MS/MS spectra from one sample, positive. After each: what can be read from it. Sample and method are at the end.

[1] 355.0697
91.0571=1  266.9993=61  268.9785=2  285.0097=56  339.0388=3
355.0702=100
Reads as siloxane background ion. Eluted at 20.2 min.

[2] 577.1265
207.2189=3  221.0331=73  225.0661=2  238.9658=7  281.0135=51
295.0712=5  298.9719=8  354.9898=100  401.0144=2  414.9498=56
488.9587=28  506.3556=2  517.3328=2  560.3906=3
Reads as siloxane background ion. This scan alone may not settle the call. Eluted at 20.2 min.

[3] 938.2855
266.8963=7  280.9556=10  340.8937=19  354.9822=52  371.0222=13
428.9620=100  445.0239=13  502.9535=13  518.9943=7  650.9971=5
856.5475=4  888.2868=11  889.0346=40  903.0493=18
Reads as siloxane background ion. This scan alone may not settle the call. Eluted at 20.2 min.

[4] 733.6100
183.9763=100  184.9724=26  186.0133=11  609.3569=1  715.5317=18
Tentative formulas, best first: C42H86O7P+ (63% of fragment height). Eluted at 20.4 min.

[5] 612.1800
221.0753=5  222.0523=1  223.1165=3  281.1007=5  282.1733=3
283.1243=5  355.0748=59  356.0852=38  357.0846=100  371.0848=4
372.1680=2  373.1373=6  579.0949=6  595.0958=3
Reads as siloxane background ion. This scan alone may not settle the call. Eluted at 20.4 min.

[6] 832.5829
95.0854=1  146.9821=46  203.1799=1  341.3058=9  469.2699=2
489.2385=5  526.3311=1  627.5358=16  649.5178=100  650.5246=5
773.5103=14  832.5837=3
Tentatively the lipid PC 38:4 (C46H84NO8P, [M+Na]+). Eluted at 20.6 min.
Assigned peaks: 832.5837 precursor; 773.5103 C43H75NaO8P+ (loss of C3H9N); 627.5358 C41H71O4+; 489.2385 C25H39NaO6P+; 341.3058 C21H41O3+; 146.9821 C2H5NaO4P+

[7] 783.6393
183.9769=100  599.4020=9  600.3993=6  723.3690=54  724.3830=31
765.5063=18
Best ion formula, uncertain: C45H88N2O6P+. This scan alone may not settle the call. Much of the strong signal is not assigned to this ion. Eluted at 20.7 min.

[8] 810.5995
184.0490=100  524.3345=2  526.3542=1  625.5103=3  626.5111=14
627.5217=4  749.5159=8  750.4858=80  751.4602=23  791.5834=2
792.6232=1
Probably PC 38:4, C46H84NO8P, as [M+H]+. Eluted at 20.8 min.
Assigned peaks: 626.5111 C33H73NO7P+ (loss of C13H12O)

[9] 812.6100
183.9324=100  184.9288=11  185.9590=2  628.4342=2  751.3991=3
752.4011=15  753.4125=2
Best ion formula, uncertain: C44H88NNaO8P+. This scan alone may not settle the call. Much of the strong signal is not assigned to this ion. Eluted at 20.9 min.

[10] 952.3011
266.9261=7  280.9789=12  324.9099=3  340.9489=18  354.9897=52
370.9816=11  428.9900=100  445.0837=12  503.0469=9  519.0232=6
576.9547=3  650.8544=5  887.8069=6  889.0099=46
Reads as siloxane background ion. This scan alone may not settle the call. Eluted at 20.9 min.

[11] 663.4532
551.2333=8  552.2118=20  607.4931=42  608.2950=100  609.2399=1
Ion formula C42H64O4P+; adduct and structure open. This scan alone may not settle the call. Much of the strong signal is not assigned to this ion. Eluted at 20.9 min.

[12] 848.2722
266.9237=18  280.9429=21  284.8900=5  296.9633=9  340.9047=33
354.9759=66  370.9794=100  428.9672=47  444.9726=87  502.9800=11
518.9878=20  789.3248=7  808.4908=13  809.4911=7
Reads as siloxane background ion. This scan alone may not settle the call. Eluted at 21.0 min.

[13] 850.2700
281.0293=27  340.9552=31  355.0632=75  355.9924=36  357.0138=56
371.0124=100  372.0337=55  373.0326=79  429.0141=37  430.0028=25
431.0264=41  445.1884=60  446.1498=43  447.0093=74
Reads as siloxane background ion. This scan alone may not settle the call. Eluted at 21.0 min.

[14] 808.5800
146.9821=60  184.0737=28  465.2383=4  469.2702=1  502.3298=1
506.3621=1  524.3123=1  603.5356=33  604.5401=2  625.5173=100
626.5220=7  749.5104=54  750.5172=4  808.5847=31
Ion formula C44H84NNaO8P+; adduct and structure open. Class: Glycerophospholipids. Eluted at 21.1 min.
Assigned peaks: 808.5847 precursor; 749.5104 C41H75NaO8P+ (loss of C3H9N); 603.5356 C39H71O4+; 465.2383 C23H39NaO6P+; 146.9821 C2H5NaO4P+

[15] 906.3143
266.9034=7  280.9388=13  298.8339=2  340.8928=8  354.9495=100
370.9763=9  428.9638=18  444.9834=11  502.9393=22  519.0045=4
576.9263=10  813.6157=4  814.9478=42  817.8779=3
Reads as siloxane background ion. This scan alone may not settle the call. Eluted at 21.2 min.

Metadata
Organism: Homo sapiens
MS platform: LTQ Velos ETD
Method: LC-MS/MS lipidomics, positive mode
Clinical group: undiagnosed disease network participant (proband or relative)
Material: blood plasma
Data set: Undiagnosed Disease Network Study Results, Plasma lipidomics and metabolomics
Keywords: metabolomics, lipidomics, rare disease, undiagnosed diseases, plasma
